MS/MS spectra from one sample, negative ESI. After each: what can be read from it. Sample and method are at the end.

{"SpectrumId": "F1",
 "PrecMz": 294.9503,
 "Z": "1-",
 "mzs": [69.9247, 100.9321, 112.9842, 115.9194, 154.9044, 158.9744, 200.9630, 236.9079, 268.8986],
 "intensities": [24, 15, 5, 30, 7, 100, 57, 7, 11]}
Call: Reads as inorganic or metal-containing ion. Retention time: 26.5 min. Collision energy 21.5.

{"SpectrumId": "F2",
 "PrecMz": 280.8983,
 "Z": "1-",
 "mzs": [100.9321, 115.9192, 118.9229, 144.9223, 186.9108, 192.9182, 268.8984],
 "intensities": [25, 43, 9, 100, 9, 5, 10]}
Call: Reads as inorganic or metal-containing ion. Retention time: 26.5 min. Collision energy 21.5.

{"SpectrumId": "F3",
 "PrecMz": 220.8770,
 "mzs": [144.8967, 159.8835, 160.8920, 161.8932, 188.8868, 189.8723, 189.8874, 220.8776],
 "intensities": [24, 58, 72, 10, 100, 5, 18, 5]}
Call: Reads as inorganic or metal-containing ion. Retention time: 26.5 min. Collision energy 21.5.

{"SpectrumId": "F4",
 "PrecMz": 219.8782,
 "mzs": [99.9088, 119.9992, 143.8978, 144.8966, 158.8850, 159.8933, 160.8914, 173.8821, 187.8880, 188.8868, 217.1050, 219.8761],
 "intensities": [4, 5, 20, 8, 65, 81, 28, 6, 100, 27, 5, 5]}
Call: Reads as inorganic or metal-containing ion. Retention time: 26.5 min. Collision energy 21.5.

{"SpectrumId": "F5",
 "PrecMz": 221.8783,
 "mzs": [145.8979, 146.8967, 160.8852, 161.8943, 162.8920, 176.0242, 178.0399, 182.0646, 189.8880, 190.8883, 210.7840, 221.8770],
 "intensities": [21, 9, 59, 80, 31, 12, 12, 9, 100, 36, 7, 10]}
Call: Reads as inorganic or metal-containing ion. Retention time: 26.5 min. Collision energy 21.5.

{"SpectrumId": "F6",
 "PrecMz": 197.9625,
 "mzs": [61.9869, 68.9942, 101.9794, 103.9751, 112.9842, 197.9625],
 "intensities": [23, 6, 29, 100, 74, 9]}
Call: Reads as inorganic or metal-containing ion. Retention time: 26.5 min. Collision energy 21.5.

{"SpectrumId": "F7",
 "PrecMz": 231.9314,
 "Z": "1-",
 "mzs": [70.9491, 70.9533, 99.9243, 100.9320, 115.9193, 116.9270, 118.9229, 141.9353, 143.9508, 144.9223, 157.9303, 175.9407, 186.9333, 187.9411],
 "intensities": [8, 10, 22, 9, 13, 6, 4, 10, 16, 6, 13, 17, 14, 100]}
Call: Reads as inorganic or metal-containing ion. Retention time: 26.5 min. Collision energy 21.5.

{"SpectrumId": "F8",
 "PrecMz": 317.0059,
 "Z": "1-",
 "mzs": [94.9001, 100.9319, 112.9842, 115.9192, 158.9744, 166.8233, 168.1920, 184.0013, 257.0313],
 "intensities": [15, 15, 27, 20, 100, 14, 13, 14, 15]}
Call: Reads as inorganic or metal-containing ion. A better scan would help confirm this. Retention time: 26.5 min. Collision energy 21.5.

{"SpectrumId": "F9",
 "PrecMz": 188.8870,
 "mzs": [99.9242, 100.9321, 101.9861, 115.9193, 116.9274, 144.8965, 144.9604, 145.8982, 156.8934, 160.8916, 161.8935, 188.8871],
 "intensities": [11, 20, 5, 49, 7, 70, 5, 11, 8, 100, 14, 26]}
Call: Reads as inorganic or metal-containing ion. Retention time: 26.5 min. Collision energy 21.5.

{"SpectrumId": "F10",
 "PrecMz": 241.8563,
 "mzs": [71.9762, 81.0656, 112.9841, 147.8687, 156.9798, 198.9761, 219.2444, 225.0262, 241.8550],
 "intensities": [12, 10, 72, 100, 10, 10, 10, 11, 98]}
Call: Reads as inorganic or metal-containing ion. A better scan would help confirm this. Retention time: 26.5 min. Collision energy 21.5.

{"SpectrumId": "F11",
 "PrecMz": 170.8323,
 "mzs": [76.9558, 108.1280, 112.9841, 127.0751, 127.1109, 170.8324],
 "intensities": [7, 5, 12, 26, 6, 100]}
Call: Reads as inorganic or metal-containing ion. The spectrum may be mixed. Retention time: 26.5 min. Collision energy 21.5.

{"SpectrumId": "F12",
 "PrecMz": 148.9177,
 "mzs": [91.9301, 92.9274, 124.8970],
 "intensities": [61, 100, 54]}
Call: Reads as inorganic or metal-containing ion. Retention time: 26.6 min. Collision energy 21.5.

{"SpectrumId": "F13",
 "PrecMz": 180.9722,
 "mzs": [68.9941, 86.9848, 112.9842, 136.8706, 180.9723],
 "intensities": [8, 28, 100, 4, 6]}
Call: Reads as inorganic or metal-containing ion. Retention time: 26.6 min. Collision energy 21.5.

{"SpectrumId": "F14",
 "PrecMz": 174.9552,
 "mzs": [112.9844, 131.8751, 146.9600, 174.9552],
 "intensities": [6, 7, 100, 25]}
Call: Reads as inorganic or metal-containing ion. A better scan would help confirm this. Retention time: 26.6 min. Collision energy 21.5.

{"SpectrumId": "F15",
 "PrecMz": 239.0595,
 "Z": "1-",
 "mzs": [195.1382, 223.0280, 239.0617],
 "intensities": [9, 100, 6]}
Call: Ranked ion formulas (unconfirmed): C8H15O6S- (score 0.12, explains 31%). Retention time: 26.6 min. Collision energy 21.5.

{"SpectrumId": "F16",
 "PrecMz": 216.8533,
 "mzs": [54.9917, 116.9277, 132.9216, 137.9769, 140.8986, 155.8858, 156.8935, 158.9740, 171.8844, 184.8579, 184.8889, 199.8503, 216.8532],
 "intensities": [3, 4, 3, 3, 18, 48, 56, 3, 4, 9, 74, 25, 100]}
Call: Reads as inorganic or metal-containing ion. The spectrum may be mixed. Retention time: 26.6 min. Collision energy 21.5.

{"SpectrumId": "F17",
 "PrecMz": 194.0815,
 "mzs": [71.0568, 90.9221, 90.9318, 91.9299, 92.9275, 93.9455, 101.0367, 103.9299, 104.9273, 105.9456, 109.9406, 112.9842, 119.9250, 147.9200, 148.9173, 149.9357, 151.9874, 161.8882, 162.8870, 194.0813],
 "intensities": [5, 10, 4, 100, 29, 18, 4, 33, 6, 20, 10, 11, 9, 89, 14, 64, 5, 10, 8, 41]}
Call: Reads as inorganic or metal-containing ion. The spectrum may be mixed. Retention time: 26.6 min. Collision energy 21.5.

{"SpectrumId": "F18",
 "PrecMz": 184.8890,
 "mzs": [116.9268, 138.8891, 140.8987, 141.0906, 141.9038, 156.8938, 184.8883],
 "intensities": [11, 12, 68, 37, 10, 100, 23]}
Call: Losses from the precursor: CO to 156.8938, CO2 to 140.8987. The spectrum may be mixed. Retention time: 26.6 min. Collision energy 21.5.

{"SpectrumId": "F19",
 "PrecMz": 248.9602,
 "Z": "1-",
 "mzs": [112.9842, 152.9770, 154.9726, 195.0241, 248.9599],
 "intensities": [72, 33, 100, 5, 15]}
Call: Reads as inorganic or metal-containing ion. Retention time: 26.6 min. Collision energy 21.5.

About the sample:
Organism or sample type: Solanum lycopersicum
Instrument: Thermo Q Exactive Plus Orbitrap
This injection: treatment: control (no waterlogging); method: C30 reversed phase, negative mode; material: roots; extract: isopropanol/chloroform/methanol lipid extraction; strain: Moneymaker
Dataset: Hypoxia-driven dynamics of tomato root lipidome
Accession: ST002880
